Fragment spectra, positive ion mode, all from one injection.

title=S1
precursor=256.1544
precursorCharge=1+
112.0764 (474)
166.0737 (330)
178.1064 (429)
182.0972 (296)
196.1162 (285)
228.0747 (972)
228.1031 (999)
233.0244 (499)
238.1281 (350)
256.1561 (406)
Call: The ion is C13H22NO4+. This scan alone may not settle the call. Retention time: 10.9 min.

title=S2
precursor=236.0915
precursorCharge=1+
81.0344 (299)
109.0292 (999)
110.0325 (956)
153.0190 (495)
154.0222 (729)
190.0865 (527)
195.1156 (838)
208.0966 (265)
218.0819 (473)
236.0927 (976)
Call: Best ion formula, uncertain: C12H14NO4+. Retention time: 10.8 min.

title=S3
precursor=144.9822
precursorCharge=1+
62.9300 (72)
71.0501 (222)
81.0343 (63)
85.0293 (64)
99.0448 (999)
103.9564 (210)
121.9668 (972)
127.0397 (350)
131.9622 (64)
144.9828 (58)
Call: Likely inorganic or metal-containing ion. This scan alone may not settle the call. Retention time: 10.9 min.

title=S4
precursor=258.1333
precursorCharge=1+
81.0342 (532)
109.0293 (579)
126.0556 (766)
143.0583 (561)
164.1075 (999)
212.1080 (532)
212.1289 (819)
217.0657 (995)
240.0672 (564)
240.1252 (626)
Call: Best ion formula, uncertain: C12H20NO5+. Retention time: 10.9 min.

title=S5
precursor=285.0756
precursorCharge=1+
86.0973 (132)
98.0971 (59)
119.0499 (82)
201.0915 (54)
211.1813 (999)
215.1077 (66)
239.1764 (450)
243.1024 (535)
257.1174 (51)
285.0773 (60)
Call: By mass alone: 98.0971 C6H12N+, 86.0973 C5H12N+. No confident formula. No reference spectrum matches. Retention time: 10.9 min.

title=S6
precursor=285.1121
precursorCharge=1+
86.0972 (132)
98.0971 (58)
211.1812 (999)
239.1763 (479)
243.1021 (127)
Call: Precursor loses C2H2O to 243.1021. By mass alone: 98.0971 C6H12N+, 86.0972 C5H12N+. No confident formula. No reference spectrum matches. Retention time: 10.9 min.

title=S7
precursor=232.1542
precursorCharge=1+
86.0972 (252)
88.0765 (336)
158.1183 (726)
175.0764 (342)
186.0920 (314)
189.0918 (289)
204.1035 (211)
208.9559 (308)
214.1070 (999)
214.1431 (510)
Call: Best ion formula, uncertain: C11H22NO4+. The call may need more than this one scan. Retention time: 10.9 min.

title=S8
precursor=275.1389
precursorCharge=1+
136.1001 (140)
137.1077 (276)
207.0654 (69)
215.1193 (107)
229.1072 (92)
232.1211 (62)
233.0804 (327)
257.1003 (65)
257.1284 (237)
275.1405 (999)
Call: Best ion formula, uncertain: C15H19N2O3+. The call may need more than this one scan. Retention time: 10.9 min.
Assigned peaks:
  136.1001 C8H12N2+•
  137.1077 C8H13N2+
  215.1193 C13H15N2O+
  232.1211 C13H16N2O2+•
  275.1405 precursor

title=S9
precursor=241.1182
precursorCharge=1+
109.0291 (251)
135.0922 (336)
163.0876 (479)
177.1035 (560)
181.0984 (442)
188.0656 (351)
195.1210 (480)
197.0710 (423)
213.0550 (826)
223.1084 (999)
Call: Best ion formula, uncertain: C11H17N2O4+. May be an in-source fragment. Retention time: 10.9 min.
Assigned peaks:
  109.0291 C6H5O2+
  135.0922 C8H11N2+
  163.0876 C9H11N2O+
  177.1035 C10H13N2O+
  181.0984 C9H13N2O2+
  223.1084 C11H15N2O3+

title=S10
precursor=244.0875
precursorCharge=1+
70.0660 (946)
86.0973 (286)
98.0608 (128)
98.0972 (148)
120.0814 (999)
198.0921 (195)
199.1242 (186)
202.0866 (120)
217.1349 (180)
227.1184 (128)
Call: By mass alone: 86.0973 C5H12N+, 70.0660 C4H8N+. Commonly read as 70.0660 (proline immonium), though other structures fit. No confident formula. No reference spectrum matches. Retention time: 10.9 min.

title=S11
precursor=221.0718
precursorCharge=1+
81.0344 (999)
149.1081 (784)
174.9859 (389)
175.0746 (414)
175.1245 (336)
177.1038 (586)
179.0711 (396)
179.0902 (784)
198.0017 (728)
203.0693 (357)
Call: By mass alone: 81.0344 C5H5O+. No confident formula. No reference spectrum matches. Retention time: 10.9 min.

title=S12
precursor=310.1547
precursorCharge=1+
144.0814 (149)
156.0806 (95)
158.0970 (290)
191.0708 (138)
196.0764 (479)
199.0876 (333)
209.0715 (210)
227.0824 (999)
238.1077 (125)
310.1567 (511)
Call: Formula candidates: C18H20N3O2+ (score 0.68, explains 62%). The first would be C18H19N3O2 as [M+H]+. If C18H20N3O2+: main product ions: 227.0824 C13H11N2O2+, 209.0715 C13H9N2O+, 199.0876 C12H11N2O+, 196.0764 C13H10NO+, 158.0970 C11H12N+, 156.0806 C11H10N+, 144.0814 C10H10N+. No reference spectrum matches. Retention time: 10.9 min.

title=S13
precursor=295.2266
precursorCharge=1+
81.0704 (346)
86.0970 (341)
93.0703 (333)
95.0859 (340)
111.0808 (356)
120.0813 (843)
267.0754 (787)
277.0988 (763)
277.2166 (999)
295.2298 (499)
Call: Precursor loses H2O to 277.2166. By mass alone: 111.0808 C7H11O+, 95.0859 C7H11+, 93.0703 C7H9+, 86.0970 C5H12N+, 81.0704 C6H9+. Commonly read as 86.0970 (leucine or isoleucine immonium), though other structures fit. No confident formula. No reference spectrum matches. Retention time: 10.8 min.

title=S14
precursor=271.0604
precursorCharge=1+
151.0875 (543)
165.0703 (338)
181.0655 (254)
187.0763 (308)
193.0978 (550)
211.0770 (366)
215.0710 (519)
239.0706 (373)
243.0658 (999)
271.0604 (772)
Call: Precursor loses CO to 243.0658. By mass alone: 151.0875 C8H11N2O+. No confident formula. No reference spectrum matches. Retention time: 10.9 min.

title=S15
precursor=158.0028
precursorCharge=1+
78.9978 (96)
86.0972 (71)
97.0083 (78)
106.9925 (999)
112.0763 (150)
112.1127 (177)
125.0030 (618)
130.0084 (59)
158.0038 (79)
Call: No confident formula. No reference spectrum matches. Retention time: 10.9 min.

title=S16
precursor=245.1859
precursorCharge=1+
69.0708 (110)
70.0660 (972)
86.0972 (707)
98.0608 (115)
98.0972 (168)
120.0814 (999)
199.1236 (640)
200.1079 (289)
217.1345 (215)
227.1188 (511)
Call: Likely formula C12H24N2O3 ([M+H]+, ion C12H25N2O3+). Class: Carboxylic acids and derivatives. Retention time: 10.9 min.
Assigned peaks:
  69.0708 C5H9+
  70.0660 C4H8N+
  86.0972 C5H12N+
  98.0608 C5H8NO+
  98.0972 C6H12N+
  120.0814 C8H10N+

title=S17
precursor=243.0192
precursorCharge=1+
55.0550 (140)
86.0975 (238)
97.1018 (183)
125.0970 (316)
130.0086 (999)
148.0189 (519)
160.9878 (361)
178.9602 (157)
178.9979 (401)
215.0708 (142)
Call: By mass alone: 55.0550 C4H7+. No confident formula. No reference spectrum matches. Retention time: 10.9 min.

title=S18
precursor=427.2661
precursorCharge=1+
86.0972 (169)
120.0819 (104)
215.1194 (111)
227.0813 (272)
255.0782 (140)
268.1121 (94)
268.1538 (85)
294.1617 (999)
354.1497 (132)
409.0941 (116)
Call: By mass alone: 120.0819 C8H10N+, 86.0972 C5H12N+. Commonly read as 86.0972 (leucine or isoleucine immonium), though other structures fit. No confident formula. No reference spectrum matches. Retention time: 10.9 min.

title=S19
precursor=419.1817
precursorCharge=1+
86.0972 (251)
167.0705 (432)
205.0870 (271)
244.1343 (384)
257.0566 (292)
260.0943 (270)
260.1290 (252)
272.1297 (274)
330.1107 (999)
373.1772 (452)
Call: Precursor loses CH2O2 to 373.1772. By mass alone: 86.0972 C5H12N+. Commonly read as 86.0972 (leucine or isoleucine immonium), though other structures fit. No confident formula. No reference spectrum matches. Retention time: 10.9 min.

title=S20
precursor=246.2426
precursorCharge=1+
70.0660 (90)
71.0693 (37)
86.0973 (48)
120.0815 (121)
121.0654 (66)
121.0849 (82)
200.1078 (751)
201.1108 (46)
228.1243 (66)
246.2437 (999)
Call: Best ion formula, uncertain: C14H32NO2+. Retention time: 10.9 min.

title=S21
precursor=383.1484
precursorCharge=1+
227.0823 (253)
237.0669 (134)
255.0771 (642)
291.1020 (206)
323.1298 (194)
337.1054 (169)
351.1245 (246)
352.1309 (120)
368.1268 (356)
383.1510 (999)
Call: Precursor loses CH4O to 351.1245, C2H4O2 to 323.1298. No confident formula. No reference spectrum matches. Retention time: 10.8 min.

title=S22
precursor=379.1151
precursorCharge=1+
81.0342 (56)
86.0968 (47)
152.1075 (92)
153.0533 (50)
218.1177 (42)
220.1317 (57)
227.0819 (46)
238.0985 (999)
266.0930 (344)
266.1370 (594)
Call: Precursor loses C2H8NO4P to 238.0985. By mass alone: 152.1075 C9H14NO+, 81.0342 C5H5O+. No confident formula. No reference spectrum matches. Retention time: 10.9 min.

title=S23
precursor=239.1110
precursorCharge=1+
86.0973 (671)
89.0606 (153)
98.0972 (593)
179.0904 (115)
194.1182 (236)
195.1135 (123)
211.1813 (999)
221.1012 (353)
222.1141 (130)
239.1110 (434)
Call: Precursor loses H2O to 221.1012, C2H4O2 to 179.0904. By mass alone: 89.0606 C4H9O2+, 86.0973 C5H12N+. Commonly read as 89.0606 (polyethylene glycol unit), 86.0973 (leucine or isoleucine immonium), though other structures fit. No confident formula. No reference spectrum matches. Retention time: 10.9 min.

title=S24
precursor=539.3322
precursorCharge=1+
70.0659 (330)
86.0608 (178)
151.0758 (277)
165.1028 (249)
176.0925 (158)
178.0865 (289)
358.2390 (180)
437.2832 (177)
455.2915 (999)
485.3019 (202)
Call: Best ion formula, uncertain: C28H47N2O8+. Retention time: 10.9 min.
Assigned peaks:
  70.0659 C4H8N+
  86.0608 C4H8NO+
  151.0758 C9H11O2+
  165.1028 C9H13N2O+
  176.0925 C7H14NO4+
  178.0865 C10H12NO2+
  358.2390 C22H32NO3+
  437.2832 C27H37N2O3+
  455.2915 C27H39N2O4+
  485.3019 C28H41N2O5+

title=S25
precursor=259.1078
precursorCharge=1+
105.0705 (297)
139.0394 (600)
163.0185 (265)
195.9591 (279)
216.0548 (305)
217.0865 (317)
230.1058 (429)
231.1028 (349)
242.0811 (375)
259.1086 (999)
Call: Likely formula C14H14N2O3 ([M+H]+, ion C14H15N2O3+). Retention time: 10.9 min.
Assigned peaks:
  105.0705 C8H9+
  139.0394 C7H7O3+
  216.0548 C11H8N2O3+•
  217.0865 C13H13O3+
  230.1058 C13H14N2O2+•
  259.1086 precursor

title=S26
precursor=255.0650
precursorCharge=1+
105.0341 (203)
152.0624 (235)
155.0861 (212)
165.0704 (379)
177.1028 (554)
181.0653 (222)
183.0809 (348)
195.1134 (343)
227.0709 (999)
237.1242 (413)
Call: Likely formula C15H10O4 ([M+H]+, ion C15H11O4+). Retention time: 10.8 min.
Assigned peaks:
  105.0341 C7H5O+
  152.0624 C12H8+•
  155.0861 C12H11+
  165.0704 C13H9+
  181.0653 C13H9O+
  183.0809 C13H11O+
  227.0709 C14H11O3+

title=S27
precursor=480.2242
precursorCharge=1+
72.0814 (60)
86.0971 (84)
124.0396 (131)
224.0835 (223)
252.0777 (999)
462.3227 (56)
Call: By mass alone: 124.0396 C6H6NO2+, 86.0971 C5H12N+, 72.0814 C4H10N+. No confident formula. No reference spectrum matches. Retention time: 10.9 min.

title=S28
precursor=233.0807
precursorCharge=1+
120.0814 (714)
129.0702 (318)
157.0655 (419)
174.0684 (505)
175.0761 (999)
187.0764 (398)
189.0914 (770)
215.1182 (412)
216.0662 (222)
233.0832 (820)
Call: Precursor loses CO2 to 189.0914, CH2O2 to 187.0764. By mass alone: 129.0702 C10H9+. No confident formula. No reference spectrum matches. Retention time: 10.8 min.

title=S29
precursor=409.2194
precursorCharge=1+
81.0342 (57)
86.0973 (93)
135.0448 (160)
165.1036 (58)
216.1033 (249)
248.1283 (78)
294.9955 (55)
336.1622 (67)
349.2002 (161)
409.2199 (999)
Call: Precursor loses C2H4O2 to 349.2002. By mass alone: 165.1036 C9H13N2O+, 86.0973 C5H12N+, 81.0342 C5H5O+. Commonly read as 86.0973 (leucine or isoleucine immonium), though other structures fit. No confident formula. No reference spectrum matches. Retention time: 10.9 min.

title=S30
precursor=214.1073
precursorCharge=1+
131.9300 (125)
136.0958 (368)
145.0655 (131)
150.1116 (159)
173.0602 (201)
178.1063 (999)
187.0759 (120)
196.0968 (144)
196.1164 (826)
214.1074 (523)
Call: Best ion formula, uncertain: C10H16NO4+. Retention time: 10.9 min.

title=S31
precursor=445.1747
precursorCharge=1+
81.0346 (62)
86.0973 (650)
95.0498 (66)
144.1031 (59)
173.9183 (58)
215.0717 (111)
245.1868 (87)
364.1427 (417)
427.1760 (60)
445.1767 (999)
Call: By mass alone: 144.1031 C7H14NO2+, 95.0498 C6H7O+, 86.0973 C5H12N+. Commonly read as 86.0973 (leucine or isoleucine immonium), though other structures fit. Formula candidates: C18H29N4O7S+ (score 0.10, explains 77%). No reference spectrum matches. Retention time: 10.9 min.

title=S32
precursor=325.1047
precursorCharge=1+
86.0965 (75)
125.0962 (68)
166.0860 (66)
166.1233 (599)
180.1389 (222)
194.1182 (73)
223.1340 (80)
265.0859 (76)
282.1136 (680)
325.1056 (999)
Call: Precursor loses C2H4O2 to 265.0859. By mass alone: 166.1233 C10H16NO+, 86.0965 C5H12N+. No confident formula. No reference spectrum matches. Retention time: 10.9 min.

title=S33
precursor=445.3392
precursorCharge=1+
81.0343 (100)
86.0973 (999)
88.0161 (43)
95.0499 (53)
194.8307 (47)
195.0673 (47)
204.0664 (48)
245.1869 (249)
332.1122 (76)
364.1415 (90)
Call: By mass alone: 95.0499 C6H7O+, 86.0973 C5H12N+, 81.0343 C5H5O+. Commonly read as 86.0973 (leucine or isoleucine immonium), though other structures fit. No confident formula. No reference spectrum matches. Retention time: 10.9 min.

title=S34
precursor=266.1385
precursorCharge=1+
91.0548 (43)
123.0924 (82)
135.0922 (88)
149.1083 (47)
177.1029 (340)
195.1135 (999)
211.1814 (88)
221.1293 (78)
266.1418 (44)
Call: Best ion formula, uncertain: C14H20NO4+. The call may need more than this one scan. Some main peaks are unassigned, so the spectrum may be mixed. Retention time: 10.9 min.

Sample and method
Source given for the study: cereal vinegar sediment (food)
Mass spectrometer: Q Exactive HF-X
Preparation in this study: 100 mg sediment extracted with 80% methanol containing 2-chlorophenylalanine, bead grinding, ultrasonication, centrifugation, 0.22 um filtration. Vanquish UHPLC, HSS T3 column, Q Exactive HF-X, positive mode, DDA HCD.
Sample: method: positive mode, HSS T3, Q Exactive HF-X; material: cereal vinegar sediment; extract: 80% methanol
Dataset: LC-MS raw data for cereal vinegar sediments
